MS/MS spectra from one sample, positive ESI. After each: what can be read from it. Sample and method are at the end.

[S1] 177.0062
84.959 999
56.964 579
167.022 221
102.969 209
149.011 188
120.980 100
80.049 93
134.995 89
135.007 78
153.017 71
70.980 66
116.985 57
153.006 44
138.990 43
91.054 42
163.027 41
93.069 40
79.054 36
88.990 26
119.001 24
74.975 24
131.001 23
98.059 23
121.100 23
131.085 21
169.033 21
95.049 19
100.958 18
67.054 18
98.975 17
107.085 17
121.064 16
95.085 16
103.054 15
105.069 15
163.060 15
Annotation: Likely calcium adduct ion: CaC4H9O5+. Confidence 0.90. Retention 10.4 min.

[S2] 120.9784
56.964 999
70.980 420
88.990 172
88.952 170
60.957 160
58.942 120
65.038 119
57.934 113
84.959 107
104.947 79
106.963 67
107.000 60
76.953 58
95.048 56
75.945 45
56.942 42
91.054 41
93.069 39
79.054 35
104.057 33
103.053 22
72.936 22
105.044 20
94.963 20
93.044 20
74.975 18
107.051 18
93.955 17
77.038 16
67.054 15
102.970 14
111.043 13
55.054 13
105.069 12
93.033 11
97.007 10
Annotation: Neutral losses: CH4O to 88.952, C2H4O2 to 60.957. Retention 10.4 min.

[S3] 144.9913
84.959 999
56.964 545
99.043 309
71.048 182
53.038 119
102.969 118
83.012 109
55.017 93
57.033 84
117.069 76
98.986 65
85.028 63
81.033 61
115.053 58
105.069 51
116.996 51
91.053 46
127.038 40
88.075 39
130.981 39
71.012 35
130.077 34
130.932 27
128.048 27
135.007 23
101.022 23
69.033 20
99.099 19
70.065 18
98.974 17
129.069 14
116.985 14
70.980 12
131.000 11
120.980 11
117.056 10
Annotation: Small ions: 83.012 C4H3O2+. Retention 10.4 min.

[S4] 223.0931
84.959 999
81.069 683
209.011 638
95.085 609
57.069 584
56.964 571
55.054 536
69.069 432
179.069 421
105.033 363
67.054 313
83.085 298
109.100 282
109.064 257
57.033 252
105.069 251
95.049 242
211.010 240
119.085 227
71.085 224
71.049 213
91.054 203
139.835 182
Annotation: Tentative composition C10H16NaO4+. This scan alone may not settle the call. Confidence 0.73. Retention 10.4 min.
Peaks:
  55.054 C4H7+
  57.033 C3H5O+
  57.069 C4H9+
  67.054 C5H7+
  69.069 C5H9+
  71.049 C4H7O+
  71.085 C5H11+
  81.069 C6H9+
  83.085 C6H11+
  91.054 C7H7+
  95.049 C6H7O+
  95.085 C7H11+
  105.033 C7H5O+
  105.069 C8H9+
  109.064 C7H9O+
  109.100 C8H13+
  119.085 C9H11+

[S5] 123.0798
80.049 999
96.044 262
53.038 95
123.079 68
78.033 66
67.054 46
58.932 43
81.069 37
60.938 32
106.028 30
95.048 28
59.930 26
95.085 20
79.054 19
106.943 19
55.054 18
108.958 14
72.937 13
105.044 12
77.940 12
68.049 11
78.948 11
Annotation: Tentative composition C8H11O+. Another ion of the same compound would help confirm this. Much of the strong signal is not assigned to this ion. Retention 10.4 min.

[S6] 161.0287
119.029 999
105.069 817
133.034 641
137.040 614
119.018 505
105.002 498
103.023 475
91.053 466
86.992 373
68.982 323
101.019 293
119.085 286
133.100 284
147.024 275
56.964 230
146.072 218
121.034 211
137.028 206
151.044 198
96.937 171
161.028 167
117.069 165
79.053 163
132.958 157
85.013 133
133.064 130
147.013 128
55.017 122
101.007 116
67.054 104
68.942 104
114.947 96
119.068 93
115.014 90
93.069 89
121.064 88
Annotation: Neutral losses: CO to 133.034, C2H2O to 119.018, C2H4O2 to 101.007. Retention 10.5 min.

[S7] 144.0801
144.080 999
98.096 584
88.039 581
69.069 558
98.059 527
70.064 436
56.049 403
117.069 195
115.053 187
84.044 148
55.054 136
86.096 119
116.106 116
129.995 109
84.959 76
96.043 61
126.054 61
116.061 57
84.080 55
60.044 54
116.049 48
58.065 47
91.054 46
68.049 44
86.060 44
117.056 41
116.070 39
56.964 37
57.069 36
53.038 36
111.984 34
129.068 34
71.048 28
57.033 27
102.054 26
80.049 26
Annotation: The ion is C10H10N+. This scan alone may not settle the call. Retention 10.5 min.

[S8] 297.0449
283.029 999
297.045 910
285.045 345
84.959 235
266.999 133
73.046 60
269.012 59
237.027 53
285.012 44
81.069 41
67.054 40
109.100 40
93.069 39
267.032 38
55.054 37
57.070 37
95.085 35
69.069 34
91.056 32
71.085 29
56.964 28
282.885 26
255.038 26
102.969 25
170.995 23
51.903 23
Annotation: Tentative formulas, best first: C10H17O6S2+ 0.61. Top candidate: [M+H]+ of C10H16O6S2. If C10H17O6S2+: main product ions: 283.029 C9H15O6S2+, 269.012 C8H13O6S2+, 81.069 C6H9+, 67.054 C5H7+. Retention 10.5 min.

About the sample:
Organism or sample type: Homo sapiens
Mass spectrometer: Orbitrap Fusion Lumos
Group: suite 2 material B
Material: plasma (NIST RM 8231 suite)
Method: C18 HSS T3, positive mode
Extract: cold ethanol protein precipitation
Data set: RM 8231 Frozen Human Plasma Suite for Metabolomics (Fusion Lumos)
